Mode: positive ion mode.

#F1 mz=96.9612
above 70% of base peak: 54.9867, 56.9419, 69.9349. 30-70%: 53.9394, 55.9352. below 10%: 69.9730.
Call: Likely inorganic or metal-containing ion.

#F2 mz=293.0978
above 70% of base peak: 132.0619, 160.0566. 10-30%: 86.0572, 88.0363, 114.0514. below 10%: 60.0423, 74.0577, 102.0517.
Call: The ion is C10H17N2O8+. A better scan would help confirm this.

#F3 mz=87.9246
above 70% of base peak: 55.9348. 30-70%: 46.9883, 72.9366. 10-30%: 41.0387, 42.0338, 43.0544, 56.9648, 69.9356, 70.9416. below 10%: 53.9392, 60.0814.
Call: Likely inorganic or metal-containing ion.

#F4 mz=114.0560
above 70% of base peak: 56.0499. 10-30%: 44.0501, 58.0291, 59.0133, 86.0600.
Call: Ion C5H8NO2+, likely [M+H]+ of C5H7NO2; structure open.
Fragment ions: 86.0600 C4H8NO+ loss of CO; 59.0133 C2H3O2+ loss of C3H5N; 58.0291 C2H4NO+ loss of C3H4O; 56.0499 C3H6N+ loss of C2H2O2; 44.0501 C2H6N+ loss of C3H2O2
Chance of each structure for C5H7NO2 [M+H]+: N-Methylsuccinimide, CN1C(=O)CCC1=O, p=0.34; 2-ethylidene-1,3-oxazolidin-4-one, CC=C1NC(=O)CO1, p=0.03; something else, p=0.63

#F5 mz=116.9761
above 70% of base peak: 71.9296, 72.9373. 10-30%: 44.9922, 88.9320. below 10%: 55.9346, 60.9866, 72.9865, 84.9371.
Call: Likely inorganic or metal-containing ion.

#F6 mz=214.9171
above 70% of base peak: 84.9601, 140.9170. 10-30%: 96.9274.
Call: Likely inorganic or metal-containing ion.

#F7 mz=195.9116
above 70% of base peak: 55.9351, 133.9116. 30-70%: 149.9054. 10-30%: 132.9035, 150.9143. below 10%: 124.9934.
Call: Likely inorganic or metal-containing ion.

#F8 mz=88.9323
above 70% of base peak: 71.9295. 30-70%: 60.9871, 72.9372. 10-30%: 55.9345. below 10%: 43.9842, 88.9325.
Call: Likely inorganic or metal-containing ion.

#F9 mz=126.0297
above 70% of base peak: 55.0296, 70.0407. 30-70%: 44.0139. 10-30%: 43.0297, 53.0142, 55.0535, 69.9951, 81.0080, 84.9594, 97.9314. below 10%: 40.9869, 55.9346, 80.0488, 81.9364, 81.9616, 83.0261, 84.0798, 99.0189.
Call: Best ion formula, uncertain: C4H4N3O2+. The call may need more than this one scan.
Fragment ions: 99.0189 C3H3N2O2+ loss of HCN; 81.0080 C3HN2O+ loss of CH3NO; 55.0296 C2H3N2+ loss of C2HNO2; 53.0142 C2HN2+ loss of C2H3NO2; 44.0139 CH2NO+ loss of C3H2N2O
Chance of each structure for C4H3N3O2 [M+H]+: 5-iminopyrimidine-2,4-dione, N=C1C=NC(=O)NC1=O, p=0.08; NC1=NC(=O)C(=O)N=C1 (in silico), p=0.03; something else, p=0.89

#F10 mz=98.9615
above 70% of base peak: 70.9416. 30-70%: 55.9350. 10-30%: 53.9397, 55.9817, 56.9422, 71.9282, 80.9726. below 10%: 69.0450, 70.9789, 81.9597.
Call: Likely inorganic or metal-containing ion.

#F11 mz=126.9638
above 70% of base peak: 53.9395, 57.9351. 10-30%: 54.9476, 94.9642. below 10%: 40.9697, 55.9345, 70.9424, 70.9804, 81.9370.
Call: Likely inorganic or metal-containing ion.

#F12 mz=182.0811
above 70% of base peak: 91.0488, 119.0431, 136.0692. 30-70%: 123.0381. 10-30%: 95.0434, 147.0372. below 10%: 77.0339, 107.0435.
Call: The ion is C9H12NO3+. Some main peaks are unassigned, so the spectrum may be mixed.

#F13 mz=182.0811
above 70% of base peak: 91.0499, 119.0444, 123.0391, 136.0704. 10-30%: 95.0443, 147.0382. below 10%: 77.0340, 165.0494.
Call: The ion is C9H12NO3+. Some main peaks are unassigned, so the spectrum may be mixed.

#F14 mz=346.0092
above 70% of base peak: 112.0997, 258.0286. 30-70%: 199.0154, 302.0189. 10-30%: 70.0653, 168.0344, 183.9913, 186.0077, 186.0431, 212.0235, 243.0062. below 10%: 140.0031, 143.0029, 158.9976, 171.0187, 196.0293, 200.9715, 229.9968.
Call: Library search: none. No formula scored well. Mass differences fit CO2 to 302.0189. Small ions: 70.0653 C4H8N+.

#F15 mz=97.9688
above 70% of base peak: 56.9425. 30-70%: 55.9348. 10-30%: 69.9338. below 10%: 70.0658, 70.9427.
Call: Likely inorganic or metal-containing ion.

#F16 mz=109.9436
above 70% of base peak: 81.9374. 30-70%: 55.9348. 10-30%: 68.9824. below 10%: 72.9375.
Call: Likely inorganic or metal-containing ion.

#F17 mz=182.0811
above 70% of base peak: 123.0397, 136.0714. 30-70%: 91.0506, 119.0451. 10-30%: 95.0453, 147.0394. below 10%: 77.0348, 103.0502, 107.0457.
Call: The ion is C9H12NO3+. Some main peaks are unassigned, so the spectrum may be mixed.

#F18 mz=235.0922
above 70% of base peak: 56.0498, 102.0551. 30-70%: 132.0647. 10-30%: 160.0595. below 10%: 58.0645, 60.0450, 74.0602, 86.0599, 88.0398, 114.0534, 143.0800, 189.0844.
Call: Tentatively Ethylenediaminetriacetic acid, O=C(O)CNCCN(CC(=O)O)CC(=O)O (C8H14N2O6, [M+H]+). Likely class: Carboxylic acids and derivatives.
Fragment ions: 160.0595 C6H10NO4+ loss of C2H5NO2; 132.0647 C5H10NO3+; 102.0551 C4H8NO2+; 88.0398 C3H6NO2+; 86.0599 C4H8NO+; 74.0602 C3H8NO+; 60.0450 C2H6NO+; 58.0645 C3H8N+; 56.0498 C3H6N+
Chance of each structure for C8H14N2O6 [M+H]+: Ethylenediaminetriacetic acid, O=C(O)CNCCN(CC(=O)O)CC(=O)O, p=0.70; something else, p=0.30

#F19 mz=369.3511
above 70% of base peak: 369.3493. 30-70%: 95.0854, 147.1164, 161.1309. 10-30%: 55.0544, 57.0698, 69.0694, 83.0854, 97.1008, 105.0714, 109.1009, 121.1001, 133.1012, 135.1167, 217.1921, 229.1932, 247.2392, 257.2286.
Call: Likely Cholesterol, CC(C)CCCC(C)C1CCC2C3CC=C4CC(O)CCC4(C)C3CCC12C or a close isomer (C27H46O, [M+H-H2O]+). Likely class: Steroids and steroid derivatives.
Fragment ions: 369.3493 precursor; 147.1164 C11H15+; 135.1167 C10H15+; 133.1012 C10H13+; 121.1001 C9H13+; 109.1009 C8H13+; 97.1008 C7H13+; 95.0854 C7H11+; 83.0854 C6H11+; 69.0694 C5H9+; 57.0698 C4H9+; 55.0544 C4H7+
Chance of each structure: Cholesterol, CC(C)CCCC(C)C1CCC2C3CC=C4CC(O)CCC4(C)C3CCC12C as [M+H-H2O]+, p=0.18; 5-beta-cholestan-3-beta,6-beta-diol, CC(C)CCCC(C)C1CCC2C3CC(O)C4CC(O)CCC4(C)C3CCC12C as [M+H-2H2O]+, p=0.10; CCCCCCC(C)C1CCC2C3CC=C4CC(O)CCC4(C)C3CCC12C as [M+H-H2O]+, p=0.09; 5beta-cholestane-3alpha,7alpha-diol, CC(C)CCCC(C)C1CCC2C3C(O)CC4CC(O)CCC4(C)C3CCC12C as [M+H-2H2O]+, p=0.06; something else, p=0.57

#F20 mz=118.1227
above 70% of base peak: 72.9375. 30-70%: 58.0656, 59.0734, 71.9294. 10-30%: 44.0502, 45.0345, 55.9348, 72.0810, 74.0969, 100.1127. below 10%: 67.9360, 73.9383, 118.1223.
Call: The ion is C6H16NO+. Likely class: Organonitrogen compounds.
Fragment ions: 118.1223 precursor; 100.1127 C6H14N+ loss of H2O; 74.0969 C4H12N+ loss of C2H4O; 72.0810 C4H10N+ loss of C2H6O; 58.0656 C3H8N+ loss of C3H8O; 44.0502 C2H6N+ loss of C4H10O

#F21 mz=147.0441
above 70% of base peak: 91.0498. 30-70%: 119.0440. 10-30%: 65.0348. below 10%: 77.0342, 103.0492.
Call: Best ion formula, uncertain: C9H7O2+. The call may need more than this one scan. Some main peaks are unassigned, so the spectrum may be mixed.

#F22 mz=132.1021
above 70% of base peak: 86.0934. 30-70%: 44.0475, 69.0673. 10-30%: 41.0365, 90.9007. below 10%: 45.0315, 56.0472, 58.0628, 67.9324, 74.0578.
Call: The ion is C6H14NO2+. Some main peaks are unassigned, so the spectrum may be mixed.

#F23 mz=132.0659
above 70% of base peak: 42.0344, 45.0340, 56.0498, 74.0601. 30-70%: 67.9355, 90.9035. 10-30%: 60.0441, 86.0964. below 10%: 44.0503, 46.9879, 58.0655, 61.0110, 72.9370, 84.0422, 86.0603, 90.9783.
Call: Ion C5H10NO3+, likely [M+H]+ of C5H9NO3; structure open.
Fragment ions: 86.0603 C4H8NO+ loss of CH2O2; 74.0601 C3H8NO+ loss of C2H2O2; 60.0441 C2H6NO+ loss of C3H4O2; 58.0655 C3H8N+ loss of C2H2O3; 56.0498 C3H6N+ loss of C2H4O3; 45.0340 C2H5O+ loss of C3H5NO2; 44.0503 C2H6N+ loss of C3H4O3; 42.0344 C2H4N+ loss of C3H6O3
Chance of each structure for C5H9NO3 [M+H]+: 3-(2-hydroxyethyl)-1,3-oxazolidin-5-one, O=C1CN(CCO)CO1, p=0.05; 2-(1,3-oxazolidin-3-yl)acetic acid, O=C(O)CN1CCOC1, p=0.05; something else, p=0.90

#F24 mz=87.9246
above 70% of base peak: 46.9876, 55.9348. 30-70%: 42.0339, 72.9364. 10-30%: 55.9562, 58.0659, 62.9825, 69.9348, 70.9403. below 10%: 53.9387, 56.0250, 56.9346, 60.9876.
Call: Likely inorganic or metal-containing ion.

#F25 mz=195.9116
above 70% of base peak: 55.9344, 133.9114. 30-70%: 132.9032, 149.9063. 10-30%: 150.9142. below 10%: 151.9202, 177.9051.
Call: Likely inorganic or metal-containing ion.

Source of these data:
Sample origin: Homo sapiens
Mass spectrometer: 6545 Q-TOF LC/MS
Title: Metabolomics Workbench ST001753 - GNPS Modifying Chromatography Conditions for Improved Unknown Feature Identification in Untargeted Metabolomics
